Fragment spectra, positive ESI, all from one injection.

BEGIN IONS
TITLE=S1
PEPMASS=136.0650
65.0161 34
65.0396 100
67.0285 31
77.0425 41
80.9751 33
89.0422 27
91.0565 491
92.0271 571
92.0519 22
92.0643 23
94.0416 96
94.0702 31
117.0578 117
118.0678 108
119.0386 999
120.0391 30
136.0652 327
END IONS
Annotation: Losses from the precursor: NH3 to 119.0386. Small ions: 65.0396 C5H5+. No formula scored well. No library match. tR 1.7 min.

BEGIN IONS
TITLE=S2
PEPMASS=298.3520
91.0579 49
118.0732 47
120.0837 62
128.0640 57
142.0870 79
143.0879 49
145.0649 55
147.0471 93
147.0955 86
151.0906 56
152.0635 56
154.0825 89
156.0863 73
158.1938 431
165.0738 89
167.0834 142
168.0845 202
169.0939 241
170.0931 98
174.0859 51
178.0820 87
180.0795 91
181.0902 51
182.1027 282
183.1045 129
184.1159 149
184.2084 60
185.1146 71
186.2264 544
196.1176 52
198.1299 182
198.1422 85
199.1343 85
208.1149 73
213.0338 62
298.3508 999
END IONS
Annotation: No formula scored well. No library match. tR 1.7 min.

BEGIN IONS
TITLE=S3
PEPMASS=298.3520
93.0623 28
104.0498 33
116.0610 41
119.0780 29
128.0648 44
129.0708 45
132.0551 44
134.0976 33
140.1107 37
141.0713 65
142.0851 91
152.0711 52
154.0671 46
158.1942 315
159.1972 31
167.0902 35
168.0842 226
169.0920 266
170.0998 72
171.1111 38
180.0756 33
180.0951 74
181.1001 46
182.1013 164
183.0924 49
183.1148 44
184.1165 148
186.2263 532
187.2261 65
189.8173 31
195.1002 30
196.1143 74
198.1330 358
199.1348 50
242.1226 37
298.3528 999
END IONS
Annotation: No formula scored well. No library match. tR 1.7 min.

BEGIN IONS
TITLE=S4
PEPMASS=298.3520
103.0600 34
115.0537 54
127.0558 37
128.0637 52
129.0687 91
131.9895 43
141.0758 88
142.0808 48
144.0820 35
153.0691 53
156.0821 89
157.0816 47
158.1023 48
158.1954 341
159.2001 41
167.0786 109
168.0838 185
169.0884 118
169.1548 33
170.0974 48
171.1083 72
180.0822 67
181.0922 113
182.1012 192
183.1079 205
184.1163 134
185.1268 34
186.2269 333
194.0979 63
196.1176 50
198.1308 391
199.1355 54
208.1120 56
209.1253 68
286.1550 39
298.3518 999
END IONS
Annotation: No formula scored well. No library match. tR 1.7 min.

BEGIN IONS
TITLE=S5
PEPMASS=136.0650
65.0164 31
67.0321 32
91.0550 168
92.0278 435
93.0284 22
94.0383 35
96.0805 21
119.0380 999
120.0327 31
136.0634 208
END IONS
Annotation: Losses from the precursor: NH3 to 119.0380. Small ions: 91.0550 C7H7+. No formula scored well. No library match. tR 1.7 min.

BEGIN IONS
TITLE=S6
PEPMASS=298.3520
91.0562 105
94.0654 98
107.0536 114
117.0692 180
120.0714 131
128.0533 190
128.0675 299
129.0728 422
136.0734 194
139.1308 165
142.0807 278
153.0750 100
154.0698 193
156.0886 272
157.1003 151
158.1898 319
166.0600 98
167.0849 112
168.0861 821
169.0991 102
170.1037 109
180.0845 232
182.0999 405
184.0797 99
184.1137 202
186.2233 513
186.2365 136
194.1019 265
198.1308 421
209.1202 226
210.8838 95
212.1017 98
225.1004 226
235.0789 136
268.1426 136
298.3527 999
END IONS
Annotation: Small ions: 94.0654 C6H8N+. No formula scored well. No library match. tR 1.7 min.

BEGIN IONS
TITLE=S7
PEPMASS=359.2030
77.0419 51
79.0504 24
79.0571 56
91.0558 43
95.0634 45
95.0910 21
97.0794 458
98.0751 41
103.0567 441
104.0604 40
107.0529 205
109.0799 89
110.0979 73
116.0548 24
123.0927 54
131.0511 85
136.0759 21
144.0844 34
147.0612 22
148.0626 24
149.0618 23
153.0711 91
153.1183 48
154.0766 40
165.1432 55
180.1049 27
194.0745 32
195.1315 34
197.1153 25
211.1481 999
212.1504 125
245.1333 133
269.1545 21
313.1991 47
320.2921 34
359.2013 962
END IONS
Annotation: Small ions: 123.0927 C7H11N2+, 110.0979 C7H12N+. No formula scored well. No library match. tR 1.8 min.

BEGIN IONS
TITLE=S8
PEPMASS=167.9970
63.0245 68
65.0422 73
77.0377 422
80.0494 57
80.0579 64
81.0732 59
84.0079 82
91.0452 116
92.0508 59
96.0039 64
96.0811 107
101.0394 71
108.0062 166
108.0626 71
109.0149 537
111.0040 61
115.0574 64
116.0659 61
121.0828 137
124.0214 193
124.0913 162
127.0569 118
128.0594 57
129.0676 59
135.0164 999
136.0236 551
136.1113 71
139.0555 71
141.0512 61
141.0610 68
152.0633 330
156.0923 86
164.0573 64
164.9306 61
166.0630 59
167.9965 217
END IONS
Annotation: Small ions: 101.0394 C8H5+. No formula scored well. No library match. tR 1.8 min.

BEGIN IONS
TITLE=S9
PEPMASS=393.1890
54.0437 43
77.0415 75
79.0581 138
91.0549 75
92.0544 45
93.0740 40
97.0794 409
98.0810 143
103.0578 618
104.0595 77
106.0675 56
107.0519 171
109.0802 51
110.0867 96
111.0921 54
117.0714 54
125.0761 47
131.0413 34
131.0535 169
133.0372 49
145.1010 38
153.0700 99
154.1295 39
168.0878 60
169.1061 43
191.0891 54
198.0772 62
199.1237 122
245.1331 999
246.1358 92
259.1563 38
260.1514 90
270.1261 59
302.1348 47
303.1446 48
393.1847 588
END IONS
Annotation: Small ions: 117.0714 C9H9+, 111.0921 C6H11N2+, 91.0549 C7H7+. No formula scored well. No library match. tR 1.8 min.

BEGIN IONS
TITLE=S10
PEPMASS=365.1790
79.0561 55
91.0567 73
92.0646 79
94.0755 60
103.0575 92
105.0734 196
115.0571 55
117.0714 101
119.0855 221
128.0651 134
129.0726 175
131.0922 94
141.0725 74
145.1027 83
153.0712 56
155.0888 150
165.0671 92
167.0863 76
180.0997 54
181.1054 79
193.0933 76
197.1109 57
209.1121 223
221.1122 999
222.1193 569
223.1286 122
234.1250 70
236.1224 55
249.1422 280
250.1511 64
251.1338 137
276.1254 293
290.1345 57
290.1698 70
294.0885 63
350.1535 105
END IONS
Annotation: Small ions: 145.1027 C11H13+, 117.0714 C9H9+. No formula scored well. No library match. tR 1.8 min.

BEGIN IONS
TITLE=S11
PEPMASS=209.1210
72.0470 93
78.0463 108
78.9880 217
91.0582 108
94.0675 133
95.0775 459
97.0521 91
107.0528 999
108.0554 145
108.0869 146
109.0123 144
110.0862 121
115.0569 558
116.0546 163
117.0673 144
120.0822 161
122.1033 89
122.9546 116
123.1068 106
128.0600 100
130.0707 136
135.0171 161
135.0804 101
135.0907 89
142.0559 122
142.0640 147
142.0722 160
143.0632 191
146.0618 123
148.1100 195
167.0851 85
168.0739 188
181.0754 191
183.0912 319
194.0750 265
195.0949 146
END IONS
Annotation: No formula scored well. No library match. tR 1.9 min.

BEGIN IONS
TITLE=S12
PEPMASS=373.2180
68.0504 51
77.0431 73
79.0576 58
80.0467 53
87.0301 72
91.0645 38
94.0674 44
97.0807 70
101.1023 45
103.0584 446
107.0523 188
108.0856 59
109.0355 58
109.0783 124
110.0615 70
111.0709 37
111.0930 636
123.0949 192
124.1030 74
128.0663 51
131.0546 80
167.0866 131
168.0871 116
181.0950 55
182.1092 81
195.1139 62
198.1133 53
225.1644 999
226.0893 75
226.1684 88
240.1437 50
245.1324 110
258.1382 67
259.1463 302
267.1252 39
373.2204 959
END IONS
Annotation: Small ions: 111.0930 C6H11N2+, 110.0615 C6H8NO+, 68.0504 C4H6N+. Tentative formulas, best first: C18H33N2O4S+ (score 0.11, explains 57%). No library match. tR 1.9 min.

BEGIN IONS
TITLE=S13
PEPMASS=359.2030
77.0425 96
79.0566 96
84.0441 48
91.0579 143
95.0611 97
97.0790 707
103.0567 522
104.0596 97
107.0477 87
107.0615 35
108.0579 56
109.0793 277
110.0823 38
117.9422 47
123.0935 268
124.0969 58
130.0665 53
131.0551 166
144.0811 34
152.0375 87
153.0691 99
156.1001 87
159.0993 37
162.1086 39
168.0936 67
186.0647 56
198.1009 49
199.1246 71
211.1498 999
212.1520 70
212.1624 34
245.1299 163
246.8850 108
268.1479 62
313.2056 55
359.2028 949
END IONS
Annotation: Small ions: 130.0665 C9H8N+, 95.0611 C5H7N2+. No formula scored well. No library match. tR 1.9 min.

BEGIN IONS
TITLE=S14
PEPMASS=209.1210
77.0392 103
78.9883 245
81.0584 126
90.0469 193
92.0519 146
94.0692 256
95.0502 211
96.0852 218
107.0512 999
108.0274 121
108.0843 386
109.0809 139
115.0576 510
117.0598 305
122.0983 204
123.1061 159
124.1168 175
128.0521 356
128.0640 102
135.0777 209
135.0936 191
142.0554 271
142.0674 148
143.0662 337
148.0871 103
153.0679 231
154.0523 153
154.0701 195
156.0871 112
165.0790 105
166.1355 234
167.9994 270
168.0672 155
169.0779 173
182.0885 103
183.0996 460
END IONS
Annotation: No formula scored well. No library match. tR 1.9 min.

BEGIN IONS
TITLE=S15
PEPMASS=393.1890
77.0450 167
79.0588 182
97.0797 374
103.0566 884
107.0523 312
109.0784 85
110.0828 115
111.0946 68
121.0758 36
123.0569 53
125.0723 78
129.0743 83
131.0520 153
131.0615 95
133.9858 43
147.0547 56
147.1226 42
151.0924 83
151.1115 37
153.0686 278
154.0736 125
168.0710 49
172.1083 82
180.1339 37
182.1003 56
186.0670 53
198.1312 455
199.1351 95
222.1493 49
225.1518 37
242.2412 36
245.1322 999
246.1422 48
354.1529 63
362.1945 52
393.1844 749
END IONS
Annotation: Small ions: 131.0615 C8H7N2+, 125.0723 C6H9N2O+. No formula scored well. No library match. tR 1.9 min.

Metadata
Organism or sample type: Bacillus velezensis
Mass spectrometer: Xevo G2 Q-Tof
Preparation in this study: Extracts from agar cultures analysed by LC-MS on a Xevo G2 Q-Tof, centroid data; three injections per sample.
Sample: medium: LB; treatment: monoculture (no co-culture partner)
Project: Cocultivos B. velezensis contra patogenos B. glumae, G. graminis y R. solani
Keywords: coculture
